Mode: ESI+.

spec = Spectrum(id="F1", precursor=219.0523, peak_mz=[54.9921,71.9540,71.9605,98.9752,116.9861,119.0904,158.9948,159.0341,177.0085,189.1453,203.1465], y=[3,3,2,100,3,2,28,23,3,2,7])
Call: Likely metal adduct ion. Estimated probability 0.60. Eluted at 257 s.

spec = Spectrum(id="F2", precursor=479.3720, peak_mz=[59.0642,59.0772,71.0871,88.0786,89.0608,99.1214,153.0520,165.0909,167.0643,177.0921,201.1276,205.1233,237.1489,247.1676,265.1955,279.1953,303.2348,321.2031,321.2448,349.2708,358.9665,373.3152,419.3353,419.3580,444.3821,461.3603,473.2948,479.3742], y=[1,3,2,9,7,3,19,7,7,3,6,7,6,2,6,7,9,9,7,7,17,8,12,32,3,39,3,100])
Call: Ion formula probably C29H51O5+. Eluted at 258 s.

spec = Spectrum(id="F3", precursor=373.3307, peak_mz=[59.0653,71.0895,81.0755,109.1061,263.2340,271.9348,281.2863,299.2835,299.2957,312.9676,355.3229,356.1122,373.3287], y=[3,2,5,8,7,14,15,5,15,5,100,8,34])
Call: Probably MG 19:0, C22H44O4, as [M+H]+. Estimated probability 0.73. Eluted at 254 s.
Peak assignments: 373.3287 precursor; 355.3229 C22H43O3+; 299.2957 C19H39O2+; 281.2863 C19H37O+

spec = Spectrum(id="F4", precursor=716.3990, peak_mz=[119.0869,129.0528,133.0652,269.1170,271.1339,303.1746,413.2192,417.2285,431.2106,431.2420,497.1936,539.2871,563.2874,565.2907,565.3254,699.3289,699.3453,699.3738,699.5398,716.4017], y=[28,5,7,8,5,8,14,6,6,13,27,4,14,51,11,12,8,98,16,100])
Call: Mass differences fit NH3 to 699.3738. Low-mass fragments fit 119.0869 C9H11+. Candidate ion formulas, none certain: C39H58NO11+ 0.38. Eluted at 258 s.

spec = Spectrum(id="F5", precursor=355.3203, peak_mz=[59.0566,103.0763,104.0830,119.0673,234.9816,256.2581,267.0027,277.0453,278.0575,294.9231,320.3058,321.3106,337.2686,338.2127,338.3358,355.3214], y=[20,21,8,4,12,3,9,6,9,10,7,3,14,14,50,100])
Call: Ion formula C22H43O3+; adduct and structure open. Another ion of the same compound would help confirm this. Eluted at 257 s.

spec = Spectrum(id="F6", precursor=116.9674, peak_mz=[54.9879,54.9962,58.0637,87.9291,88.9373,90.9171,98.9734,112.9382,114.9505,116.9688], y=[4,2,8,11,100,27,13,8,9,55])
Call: Likely inorganic or metal-containing ion. Estimated probability 0.80. Eluted at 249 s.

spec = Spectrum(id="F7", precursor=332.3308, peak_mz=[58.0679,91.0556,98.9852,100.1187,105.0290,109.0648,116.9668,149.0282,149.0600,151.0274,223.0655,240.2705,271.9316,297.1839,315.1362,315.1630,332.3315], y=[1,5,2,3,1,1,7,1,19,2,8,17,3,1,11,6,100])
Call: Ion formula C23H42N+; adduct and structure open. Eluted at 257 s.

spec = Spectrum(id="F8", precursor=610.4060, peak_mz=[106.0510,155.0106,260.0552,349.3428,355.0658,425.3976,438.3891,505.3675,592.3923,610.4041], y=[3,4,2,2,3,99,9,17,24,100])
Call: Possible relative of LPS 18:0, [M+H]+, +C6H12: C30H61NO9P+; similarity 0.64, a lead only. Eluted at 258 s.

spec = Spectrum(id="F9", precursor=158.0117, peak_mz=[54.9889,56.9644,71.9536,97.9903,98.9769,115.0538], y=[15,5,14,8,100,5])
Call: Likely inorganic or metal-containing ion. Estimated probability 0.80. Eluted at 256 s.

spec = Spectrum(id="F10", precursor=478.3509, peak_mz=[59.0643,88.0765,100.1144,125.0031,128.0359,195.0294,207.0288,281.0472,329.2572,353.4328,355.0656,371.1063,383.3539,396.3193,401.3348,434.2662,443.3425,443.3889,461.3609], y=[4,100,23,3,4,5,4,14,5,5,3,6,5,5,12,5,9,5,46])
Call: Ion formula probably C28H48NO5+. Likely class: Steroids and steroid derivatives. Estimated probability 0.70. Eluted at 253 s.
Peak assignments: 195.0294 C9H7O5+; 88.0765 C4H10NO+
Candidates for C28H47NO5 [M+H]+, with the chance of each: CC(CCC(=O)N(CCO)CCO)C1CCC2C3C(=O)CC4CC(O)CCC4(C)C3CCC12C (in silico), p=10%; CC(CCC(=O)N1CCOCC1)C1CCC2C3C(O)C(O)C4CC(O)CCC4(C)C3CCC12C (in silico), p=4%; other, p=86%

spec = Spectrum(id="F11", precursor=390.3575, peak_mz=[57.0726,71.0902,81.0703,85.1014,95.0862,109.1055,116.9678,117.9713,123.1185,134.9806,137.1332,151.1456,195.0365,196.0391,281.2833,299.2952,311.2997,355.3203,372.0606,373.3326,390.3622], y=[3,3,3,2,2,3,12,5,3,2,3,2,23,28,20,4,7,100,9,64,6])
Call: C22H48NO4+; most likely C22H44O4 as [M+NH4]+. No structure assigned. Likely class: Glycerolipids. Estimated probability 0.99. Eluted at 255 s.
Peak assignments: 390.3622 precursor; 373.3326 C22H45O4+; 355.3203 C22H43O3+; 281.2833 C19H37O+

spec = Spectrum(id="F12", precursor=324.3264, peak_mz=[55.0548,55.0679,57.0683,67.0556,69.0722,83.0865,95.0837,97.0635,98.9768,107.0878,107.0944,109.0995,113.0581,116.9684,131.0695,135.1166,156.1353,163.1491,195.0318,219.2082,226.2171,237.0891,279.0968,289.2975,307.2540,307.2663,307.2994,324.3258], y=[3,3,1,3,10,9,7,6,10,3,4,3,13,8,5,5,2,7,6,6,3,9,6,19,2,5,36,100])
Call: Ion formula C21H42NO+; adduct and structure open. A better scan would help confirm this. Eluted at 251 s.

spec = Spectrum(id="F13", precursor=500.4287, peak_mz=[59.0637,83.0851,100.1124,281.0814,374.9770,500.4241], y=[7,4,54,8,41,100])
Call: Low-mass fragments fit 100.1124 C6H14N+, 83.0851 C6H11+. Eluted at 256 s.

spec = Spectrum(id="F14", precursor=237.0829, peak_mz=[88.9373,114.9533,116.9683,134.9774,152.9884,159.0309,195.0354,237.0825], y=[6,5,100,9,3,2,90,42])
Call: Reads as calcium adduct ion (CaC8H21O3S+). Estimated probability 0.93. Eluted at 257 s.

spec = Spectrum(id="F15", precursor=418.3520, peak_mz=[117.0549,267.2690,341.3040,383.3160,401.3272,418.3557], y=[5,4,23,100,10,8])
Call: C23H48NO5+; most likely C23H44O5 as [M+NH4]+. No structure assigned. Likely class: Glycerolipids. Estimated probability 0.99. Eluted at 253 s.
Peak assignments: 418.3557 precursor; 401.3272 C23H45O5+; 383.3160 C23H43O4+; 341.3040 C21H41O3+; 117.0549 C5H9O3+

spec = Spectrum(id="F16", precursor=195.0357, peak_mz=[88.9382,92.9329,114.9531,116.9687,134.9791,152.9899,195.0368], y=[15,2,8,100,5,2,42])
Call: Likely inorganic or metal-containing ion. Estimated probability 0.80. Eluted at 254 s.

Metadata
Organism or sample type: Mus musculus
Study design: Male mice of three strains (BKS, BL6, BTBR) with wild-type or db/+ or ob/+ genotypes were fed a control diet or a 54% lard high-fat diet for about 32 weeks. Lipidomics of sciatic nerve was used to find lipid changes linked to diet-induced peripheral neuropathy.
Strain: BTBR
Method: QTOF positive mode
Material: sciatic nerve
Genotype: ob/+ heterozygote
Treatment: high-fat diet (54% kcal lard)
Time: 36 weeks of age
Data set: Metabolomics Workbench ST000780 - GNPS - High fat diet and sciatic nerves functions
Keywords: Metabolomics Workbench, ST000780, MS analysis
Accession: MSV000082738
